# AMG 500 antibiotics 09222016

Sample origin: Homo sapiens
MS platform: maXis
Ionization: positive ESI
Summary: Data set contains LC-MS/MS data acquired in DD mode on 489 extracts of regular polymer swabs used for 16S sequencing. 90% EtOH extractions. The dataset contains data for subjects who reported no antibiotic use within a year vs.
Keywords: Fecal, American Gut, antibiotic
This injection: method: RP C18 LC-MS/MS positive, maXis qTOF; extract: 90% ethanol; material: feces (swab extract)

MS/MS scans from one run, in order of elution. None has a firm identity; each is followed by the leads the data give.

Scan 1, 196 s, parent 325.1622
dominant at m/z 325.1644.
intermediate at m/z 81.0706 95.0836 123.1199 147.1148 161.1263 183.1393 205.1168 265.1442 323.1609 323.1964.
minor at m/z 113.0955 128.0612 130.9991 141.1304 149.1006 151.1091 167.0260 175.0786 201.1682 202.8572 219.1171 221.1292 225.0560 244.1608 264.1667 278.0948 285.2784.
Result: Small ions: 81.0706 C6H9+.

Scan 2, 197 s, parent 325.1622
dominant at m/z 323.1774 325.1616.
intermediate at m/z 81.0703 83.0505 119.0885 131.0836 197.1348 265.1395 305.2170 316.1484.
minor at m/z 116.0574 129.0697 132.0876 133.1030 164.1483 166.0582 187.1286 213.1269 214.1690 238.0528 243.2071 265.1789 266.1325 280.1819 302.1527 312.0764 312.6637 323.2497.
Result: Best ion formula, uncertain: C15H26NaO6+.

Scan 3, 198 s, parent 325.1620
dominant at m/z 265.1403 [C13H22NaO4+] 323.1805 325.1629 [precursor].
intermediate at m/z 81.0701 [C6H9+] 119.0855 [C9H11+] 123.1167 [C9H15+] 124.1226.
minor at m/z 79.0514 83.0098 [C2H4NaO2+] 95.0837 107.0849 [C8H11+] 117.0690 [C9H9+] 121.1045 125.1247 159.1186 165.0637 171.1141 183.1334 201.0538 203.1369 205.1194 [C11H18NaO2+] 235.1696 243.1603 [C13H23O4+] 285.2812 305.2069 307.2382 318.7387 323.1404.
Result: Ion C15H26NaO6+, likely [M+Na]+ of C15H26O6; structure open. (p = 0.91).
Chance of each structure for C15H26O6 [M+Na]+: 2,2-bis(acetyloxymethyl)heptyl acetate, CCCCCC(COC(C)=O)(COC(C)=O)COC(C)=O 8%; (3,6-diacetyloxy-2,4-dimethylheptyl) acetate, CC(=O)OCC(C)C(OC(C)=O)C(C)CC(C)OC(C)=O 8%; other 84%

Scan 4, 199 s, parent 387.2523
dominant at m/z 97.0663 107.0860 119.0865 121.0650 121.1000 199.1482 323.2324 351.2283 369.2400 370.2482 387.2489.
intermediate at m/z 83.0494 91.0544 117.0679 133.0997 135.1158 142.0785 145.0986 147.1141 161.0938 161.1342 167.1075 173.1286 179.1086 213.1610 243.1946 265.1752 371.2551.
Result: Ion formula C24H35O4+; adduct and structure open.

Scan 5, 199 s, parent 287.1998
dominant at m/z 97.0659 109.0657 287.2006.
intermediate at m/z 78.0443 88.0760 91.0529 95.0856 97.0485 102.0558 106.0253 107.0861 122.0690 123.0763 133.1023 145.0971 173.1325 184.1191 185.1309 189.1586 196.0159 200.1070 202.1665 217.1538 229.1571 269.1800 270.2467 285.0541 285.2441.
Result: Ion formula C19H27O2+; adduct and structure open.

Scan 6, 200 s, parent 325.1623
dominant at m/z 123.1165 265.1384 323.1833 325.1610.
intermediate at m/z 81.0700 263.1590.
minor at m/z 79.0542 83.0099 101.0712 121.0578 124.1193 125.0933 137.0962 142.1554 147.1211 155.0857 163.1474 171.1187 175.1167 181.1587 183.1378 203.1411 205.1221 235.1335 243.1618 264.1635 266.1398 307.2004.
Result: Ion C15H26NaO6+, likely [M+Na]+ of C15H26O6; structure open.

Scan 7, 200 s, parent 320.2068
dominant at m/z 81.0688 123.1165 [C9H15+].
intermediate at m/z 85.0666 94.0325 95.0882 105.0686 116.0627 121.1000 123.1637 125.0947 139.1135 163.1476 [C12H19+] 179.1443 181.1563 183.1378 [C11H19O2+] 195.1194 217.1519 243.1575 [C13H23O4+] 263.1066 263.1575 266.1482 302.1976 [C15H28NO5+] 318.2991.
minor at m/z 101.0060 113.0950 124.1202 142.0719 164.1562.
Result: Best ion formula, uncertain: C15H30NO6+. This scan alone may not settle the call. (p = 0.83)

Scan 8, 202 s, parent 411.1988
dominant at m/z 351.1792 409.2179 411.1985 [precursor].
intermediate at m/z 149.1324 [C11H17+] 291.1586 [C17H23O4+] 349.1986 [C18H30NaO5+].
minor at m/z 81.0700 [C6H9+] 86.0984 96.0826 107.0883 109.1001 [C8H13+] 121.1015 [C9H13+] 145.1018 [C11H13+] 147.1184 173.1361 213.1671 228.9156 229.1688 231.1326 232.1676 271.2283 [C16H31O3+] 289.1749 292.1524 329.1995 350.2075 352.1824 369.1479 393.2743.
Result: Ion C19H32NaO8+, likely [M+Na]+ of C19H32O8; structure open. (p = 0.84)

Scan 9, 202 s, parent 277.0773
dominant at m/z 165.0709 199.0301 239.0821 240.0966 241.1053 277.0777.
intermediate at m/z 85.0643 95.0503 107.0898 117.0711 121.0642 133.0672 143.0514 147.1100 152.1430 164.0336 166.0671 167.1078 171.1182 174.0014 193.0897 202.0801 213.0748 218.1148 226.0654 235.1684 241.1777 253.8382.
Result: Best ion formula, uncertain: C19H14Cl+. Some main peaks are unassigned, so the spectrum may be mixed.

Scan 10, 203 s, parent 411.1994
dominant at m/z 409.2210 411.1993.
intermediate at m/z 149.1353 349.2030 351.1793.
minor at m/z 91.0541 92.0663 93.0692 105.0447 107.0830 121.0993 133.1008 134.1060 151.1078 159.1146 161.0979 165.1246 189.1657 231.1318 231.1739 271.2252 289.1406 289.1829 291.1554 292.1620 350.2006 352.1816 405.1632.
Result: Ion C19H32NaO8+, likely [M+Na]+ of C19H32O8; structure open.

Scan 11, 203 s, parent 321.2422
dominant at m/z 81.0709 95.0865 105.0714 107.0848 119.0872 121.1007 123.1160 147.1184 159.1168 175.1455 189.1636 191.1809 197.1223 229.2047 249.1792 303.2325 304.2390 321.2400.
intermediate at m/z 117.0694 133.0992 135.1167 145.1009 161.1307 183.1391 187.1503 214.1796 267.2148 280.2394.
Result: Ion formula C20H33O3+; adduct and structure open.

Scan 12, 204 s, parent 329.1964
dominant at m/z 79.0548 [C6H7+] 81.0703 [C6H9+] 107.0855 [C8H11+] 149.1328 [C11H17+].
intermediate at m/z 87.0461 91.0540 [C7H7+] 93.0692 [C7H9+] 95.0865 98.9835 111.1178 121.0998 125.0952 [C8H13O+] 130.1285 133.1070 156.0705 167.1431 [C11H19O+] 175.0967 [C8H15O4+] 179.0725 189.1625 190.1677 193.1063 [C8H17O5+] 207.1747 [C14H23O+] 209.1559 212.1291 254.1408 311.2775.
minor at m/z 77.0376 [C6H5+] 145.8685.
Result: Best ion formula, uncertain: C17H29O6+. (p = 0.59)

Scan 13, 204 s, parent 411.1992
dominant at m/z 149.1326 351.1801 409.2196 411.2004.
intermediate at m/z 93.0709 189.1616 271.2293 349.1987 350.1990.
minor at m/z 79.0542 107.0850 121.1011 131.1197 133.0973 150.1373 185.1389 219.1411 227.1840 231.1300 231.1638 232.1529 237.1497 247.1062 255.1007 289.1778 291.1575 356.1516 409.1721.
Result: Ion C19H32NaO8+, likely [M+Na]+ of C19H32O8; structure open.

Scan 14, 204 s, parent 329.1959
dominant at m/z 107.0856 [C8H11+] 149.1322 [C11H17+].
intermediate at m/z 79.0541 [C6H7+] 81.0704 [C6H9+] 91.0544 [C7H7+] 93.0696 [C7H9+] 95.0855 [C7H11+] 108.0892 121.1016 [C9H13+] 150.1330 189.1629 [C14H21+].
minor at m/z 83.0869 98.9852 105.0711 109.1016 111.0815 125.0980 133.1003 147.1160 [C11H15+] 156.0655 169.1174 174.9900 207.1796 254.1362.
Result: Ion C17H29O6+, likely [M+H]+ of C17H28O6; structure open. Class: Carboxylic acids and derivatives. (p = 0.87)

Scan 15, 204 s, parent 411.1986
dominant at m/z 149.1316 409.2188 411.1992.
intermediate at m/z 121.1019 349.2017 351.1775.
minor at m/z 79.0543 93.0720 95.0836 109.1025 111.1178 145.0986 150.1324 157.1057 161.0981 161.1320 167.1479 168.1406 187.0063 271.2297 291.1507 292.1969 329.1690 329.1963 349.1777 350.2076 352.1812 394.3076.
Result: Ion formula C19H32NaO8+; adduct and structure open. This scan alone may not settle the call.

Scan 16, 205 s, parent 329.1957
dominant at m/z 107.0851 [C8H11+] 149.1321 [C11H17+].
intermediate at m/z 79.0544 [C6H7+] 81.0711 91.0538 [C7H7+] 93.0700 [C7H9+] 98.9837 121.1020 [C9H13+] 150.1356 167.1413 189.1638 [C14H21+].
minor at m/z 94.0727 95.0845 108.0910 109.1006 111.0810 119.0853 133.1012 209.1517.
Result: Ion C17H29O6+, likely [M+H]+ of C17H28O6; structure open. Class: Carboxylic acids and derivatives. (p = 0.89)

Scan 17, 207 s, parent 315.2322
dominant at m/z 91.0537 [C7H7+] 95.0859 [C7H11+] 121.0644 [C8H9O+] 135.0815 153.1272 [C10H17O+] 163.1467.
intermediate at m/z 81.0682 105.0690 [C8H9+] 107.0492 [C7H7O+] 107.0843 109.1031 111.0792 117.0727 121.0990 137.0094 137.1292 147.0833 149.0906 154.1297 164.1472 173.0974 177.1631 [C13H21+] 255.2373 271.2028 272.2087 297.2139 313.1793 315.2302 [precursor].
Result: Ion C21H31O2+, likely [M+H]+ of C21H30O2; structure open. Class: Steroids and steroid derivatives. (p = 0.78).
Chance of each structure for C21H30O2 [M+H]+: CC1CC2C3CCC4=CC(=O)C=CC4(C)C3CCC2(C)C1(C)O 17%; CCC1(O)CCC2C3CCC4=CC(=O)C=CC4(C)C3CCC21C 11%; CCC1CCC2C3CCC4=CC(=O)C=CC4(C)C3C(O)CC12C 6%; 17beta-Hydroxy-7alpha,17-dimethylandrosta-1,4-dien-3-one, CC1CC2=CC(=O)C=CC2(C)C2CCC3(C)C(CCC3(C)O)C12 3%; CC12C=CC(=O)C=C1CCC1C2C(O)CC2(C)C1CCC2(C)C 3%; other 60%

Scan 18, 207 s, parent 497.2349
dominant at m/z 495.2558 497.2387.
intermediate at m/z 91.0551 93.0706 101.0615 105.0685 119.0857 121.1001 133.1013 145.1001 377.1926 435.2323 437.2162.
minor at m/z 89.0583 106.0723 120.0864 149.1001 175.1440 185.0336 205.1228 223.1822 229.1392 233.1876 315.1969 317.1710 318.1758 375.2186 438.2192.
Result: Losses from the precursor: C2H4O2 to 437.2162. Small ions: 133.1013 C10H13+, 119.0857 C9H11+, 93.0706 C7H9+, 91.0551 C7H7+. Possible markers: 91.0551 (benzyl or tropylium).

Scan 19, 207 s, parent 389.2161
dominant at m/z 93.0707 [C7H9+] 107.0857 [C8H11+] 149.1318 [C11H17+] 373.2741.
intermediate at m/z 79.0522 83.0468 91.0554 95.0861 [C7H11+] 97.0641 [C6H9O+] 108.0897 113.0947 119.0853 [C9H11+] 121.0994 133.0645 [C9H9O+] 133.1021 [C10H13+] 150.1363 163.0920 165.0890 167.0961 189.1640 [C14H21+] 191.1469 193.1508 213.0446 247.1626 309.2543 327.2710 337.2571 355.2619.
Result: Ion C19H33O8+, likely [M+H]+ of C19H32O8; structure open. (p = 0.70).
Chance of each structure for C19H32O8 [M+H]+: Rehmaionoside C, CC(=O)C=CC1(O)C(C)(C)CCCC1(C)OC1OC(CO)C(O)C(O)C1O 14%; Dihydroroseoside, CC(C=CC1(O)C(C)CC(=O)CC1(C)C)OC1OC(CO)C(O)C(O)C1O 10%; CC(=O)C=CC1C(C)C(OC2OC(CO)C(O)C(O)C2O)C(O)CC1(C)C 10%; other 66%
